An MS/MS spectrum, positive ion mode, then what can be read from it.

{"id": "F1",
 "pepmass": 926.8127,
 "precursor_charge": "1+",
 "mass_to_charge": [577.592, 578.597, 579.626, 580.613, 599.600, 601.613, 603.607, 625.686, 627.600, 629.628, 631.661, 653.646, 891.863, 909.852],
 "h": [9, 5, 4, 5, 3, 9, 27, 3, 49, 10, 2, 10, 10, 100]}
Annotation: The ion is C59H108NO6+. A better scan would help confirm this. Some main peaks are unassigned, so the spectrum may be mixed. Observed at 1673 s.

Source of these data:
Source: Homo sapiens
Instrument: LTQ Velos ETD
Material: blood plasma
Clinical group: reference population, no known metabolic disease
Method: LC-MS/MS lipidomics positive mode
Project: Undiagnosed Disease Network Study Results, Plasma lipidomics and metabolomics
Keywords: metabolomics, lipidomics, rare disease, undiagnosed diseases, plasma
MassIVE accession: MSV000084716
